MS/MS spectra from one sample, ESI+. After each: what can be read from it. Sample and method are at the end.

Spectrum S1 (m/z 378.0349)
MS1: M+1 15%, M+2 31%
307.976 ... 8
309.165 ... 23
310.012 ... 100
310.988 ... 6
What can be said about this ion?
Reads as inorganic or metal-containing ion. A better scan would help confirm this. (p = 0.78). RT 1009 s. Collision energy 35.

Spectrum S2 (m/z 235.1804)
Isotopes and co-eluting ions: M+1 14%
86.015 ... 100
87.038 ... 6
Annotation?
Tentative composition C14H23N2O+. (p = 0.61). RT 1010 s. Collision energy 35.

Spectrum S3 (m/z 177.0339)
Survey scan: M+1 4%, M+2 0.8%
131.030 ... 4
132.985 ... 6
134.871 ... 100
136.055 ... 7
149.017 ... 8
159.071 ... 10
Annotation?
Reads as inorganic or metal-containing ion. A better scan would help confirm this. (p = 0.78). RT 1010 s. Collision energy 35.

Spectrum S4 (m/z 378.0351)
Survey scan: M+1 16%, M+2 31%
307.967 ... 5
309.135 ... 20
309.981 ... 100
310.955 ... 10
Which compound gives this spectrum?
Reads as inorganic or metal-containing ion. (p = 0.80). RT 1013 s. Collision energy 35.

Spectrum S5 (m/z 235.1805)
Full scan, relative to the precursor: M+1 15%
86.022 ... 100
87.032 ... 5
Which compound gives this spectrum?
Tentative composition C14H23N2O+. Some main peaks are unassigned, so the spectrum may be mixed. RT 1013 s. Collision energy 35.

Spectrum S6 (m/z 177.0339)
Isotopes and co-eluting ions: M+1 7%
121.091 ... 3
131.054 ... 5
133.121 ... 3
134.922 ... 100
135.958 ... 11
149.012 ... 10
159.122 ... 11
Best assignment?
Reads as inorganic or metal-containing ion. A better scan would help confirm this. (p = 0.78). RT 1014 s. Collision energy 35.

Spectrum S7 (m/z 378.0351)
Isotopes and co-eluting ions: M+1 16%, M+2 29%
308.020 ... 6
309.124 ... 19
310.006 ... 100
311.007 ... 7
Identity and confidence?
Reads as inorganic or metal-containing ion. A better scan would help confirm this. (p = 0.78). RT 1015 s. Collision energy 35.

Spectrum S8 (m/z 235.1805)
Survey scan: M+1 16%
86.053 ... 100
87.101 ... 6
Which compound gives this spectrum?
Tentative composition C14H23N2O+. Some main peaks are unassigned, so the spectrum may be mixed. RT 1015 s. Collision energy 35.

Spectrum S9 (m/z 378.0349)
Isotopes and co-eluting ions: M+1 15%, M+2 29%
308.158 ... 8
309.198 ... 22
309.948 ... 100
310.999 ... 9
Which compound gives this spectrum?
Reads as inorganic or metal-containing ion. (p = 0.80). RT 1017 s. Collision energy 35.

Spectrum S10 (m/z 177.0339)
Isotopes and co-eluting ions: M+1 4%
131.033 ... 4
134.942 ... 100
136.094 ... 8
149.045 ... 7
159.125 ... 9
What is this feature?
Reads as inorganic or metal-containing ion. A better scan would help confirm this. (p = 0.78). RT 1017 s. Collision energy 35.

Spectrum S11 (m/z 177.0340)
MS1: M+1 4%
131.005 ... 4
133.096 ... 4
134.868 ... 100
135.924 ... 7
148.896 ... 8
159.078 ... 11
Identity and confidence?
Reads as inorganic or metal-containing ion. A better scan would help confirm this. (p = 0.78). RT 1019 s. Collision energy 35.

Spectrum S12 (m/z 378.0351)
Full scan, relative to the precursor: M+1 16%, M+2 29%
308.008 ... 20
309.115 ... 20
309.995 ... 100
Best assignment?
Reads as inorganic or metal-containing ion. A better scan would help confirm this. (p = 0.78). RT 1020 s. Collision energy 35.

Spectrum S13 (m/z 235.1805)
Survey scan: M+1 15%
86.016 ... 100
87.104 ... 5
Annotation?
Tentative composition C14H23N2O+. (p = 0.67). RT 1021 s. Collision energy 35.

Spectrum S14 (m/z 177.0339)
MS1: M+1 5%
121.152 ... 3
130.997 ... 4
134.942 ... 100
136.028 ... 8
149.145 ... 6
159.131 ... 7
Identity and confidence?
Reads as inorganic or metal-containing ion. A better scan would help confirm this. (p = 0.78). RT 1021 s. Collision energy 35.

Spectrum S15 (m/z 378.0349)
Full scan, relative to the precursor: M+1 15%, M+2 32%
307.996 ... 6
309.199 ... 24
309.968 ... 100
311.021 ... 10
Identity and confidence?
Reads as inorganic or metal-containing ion. A better scan would help confirm this. (p = 0.78). RT 1022 s. Collision energy 35.

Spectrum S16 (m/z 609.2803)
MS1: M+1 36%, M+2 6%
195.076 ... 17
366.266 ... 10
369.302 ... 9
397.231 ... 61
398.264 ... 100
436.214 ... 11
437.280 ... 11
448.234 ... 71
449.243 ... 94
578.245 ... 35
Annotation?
Tentative composition C33H41N2O9+. A better scan would help confirm this. (p = 0.88). RT 1023 s. Collision energy 35.
Peak assignments: 195.076: C9H11N2O3+; 436.214: C26H30NO5+; 448.234: C24H34NO7+

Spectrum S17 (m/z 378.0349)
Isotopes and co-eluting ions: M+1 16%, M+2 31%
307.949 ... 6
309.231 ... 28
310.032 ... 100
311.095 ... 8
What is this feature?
Reads as inorganic or metal-containing ion. A better scan would help confirm this. (p = 0.78). RT 1024 s. Collision energy 35.

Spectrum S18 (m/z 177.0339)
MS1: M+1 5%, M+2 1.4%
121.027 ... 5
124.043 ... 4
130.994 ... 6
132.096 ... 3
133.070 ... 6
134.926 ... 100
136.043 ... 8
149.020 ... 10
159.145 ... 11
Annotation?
Reads as inorganic or metal-containing ion. A better scan would help confirm this. (p = 0.78). RT 1025 s. Collision energy 35.

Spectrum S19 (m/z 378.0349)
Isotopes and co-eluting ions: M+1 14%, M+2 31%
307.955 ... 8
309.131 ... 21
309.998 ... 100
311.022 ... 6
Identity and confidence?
Reads as inorganic or metal-containing ion. A better scan would help confirm this. (p = 0.78). RT 1026 s. Collision energy 35.

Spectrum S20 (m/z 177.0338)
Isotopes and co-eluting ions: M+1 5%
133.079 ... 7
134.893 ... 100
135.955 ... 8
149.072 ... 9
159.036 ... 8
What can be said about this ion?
Reads as inorganic or metal-containing ion. A better scan would help confirm this. (p = 0.78). RT 1027 s. Collision energy 35.

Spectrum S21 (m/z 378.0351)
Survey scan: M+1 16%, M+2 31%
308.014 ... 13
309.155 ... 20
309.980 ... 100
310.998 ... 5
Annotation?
Reads as inorganic or metal-containing ion. A better scan would help confirm this. (p = 0.78). RT 1028 s. Collision energy 35.

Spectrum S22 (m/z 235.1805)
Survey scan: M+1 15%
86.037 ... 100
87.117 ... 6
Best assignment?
Tentative composition C14H23N2O+. Some main peaks are unassigned, so the spectrum may be mixed. RT 1028 s. Collision energy 35.

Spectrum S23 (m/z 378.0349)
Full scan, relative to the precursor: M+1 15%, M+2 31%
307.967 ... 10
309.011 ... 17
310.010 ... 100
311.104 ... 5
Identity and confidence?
Reads as inorganic or metal-containing ion. A better scan would help confirm this. (p = 0.78). RT 1030 s. Collision energy 35.

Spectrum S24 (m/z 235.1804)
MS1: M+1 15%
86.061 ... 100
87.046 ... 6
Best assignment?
Tentative composition C14H23N2O+. (p = 0.61). RT 1030 s. Collision energy 35.
Peak assignments: 86.061: C4H8NO+

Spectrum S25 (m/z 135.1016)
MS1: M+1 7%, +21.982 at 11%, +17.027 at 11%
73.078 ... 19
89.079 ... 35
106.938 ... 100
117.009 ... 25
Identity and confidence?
Tentative composition C6H15O3+. Some main peaks are unassigned, so the spectrum may be mixed. RT 1031 s. Collision energy 35.

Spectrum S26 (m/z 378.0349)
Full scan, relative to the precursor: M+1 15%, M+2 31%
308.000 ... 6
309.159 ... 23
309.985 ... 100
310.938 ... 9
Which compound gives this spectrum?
Reads as inorganic or metal-containing ion. (p = 0.80). RT 1032 s. Collision energy 35.

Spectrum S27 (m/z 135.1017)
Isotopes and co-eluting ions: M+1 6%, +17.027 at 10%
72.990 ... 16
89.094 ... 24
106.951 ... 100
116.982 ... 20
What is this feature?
Tentative composition C6H15O3+. Some main peaks are unassigned, so the spectrum may be mixed. RT 1032 s. Collision energy 35.

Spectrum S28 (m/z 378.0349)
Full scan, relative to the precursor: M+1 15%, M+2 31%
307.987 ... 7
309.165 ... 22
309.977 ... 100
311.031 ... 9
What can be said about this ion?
Reads as inorganic or metal-containing ion. A better scan would help confirm this. (p = 0.78). RT 1034 s. Collision energy 35.

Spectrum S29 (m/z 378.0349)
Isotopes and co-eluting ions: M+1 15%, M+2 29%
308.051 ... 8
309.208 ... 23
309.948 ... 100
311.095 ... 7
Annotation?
Reads as inorganic or metal-containing ion. A better scan would help confirm this. (p = 0.78). RT 1035 s. Collision energy 35.

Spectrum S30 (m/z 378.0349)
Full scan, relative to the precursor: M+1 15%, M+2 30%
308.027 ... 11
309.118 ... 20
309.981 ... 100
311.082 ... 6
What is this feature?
Reads as inorganic or metal-containing ion. A better scan would help confirm this. (p = 0.78). RT 1037 s. Collision energy 35.

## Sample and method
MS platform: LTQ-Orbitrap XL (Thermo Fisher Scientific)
Sample: blank injection
Title: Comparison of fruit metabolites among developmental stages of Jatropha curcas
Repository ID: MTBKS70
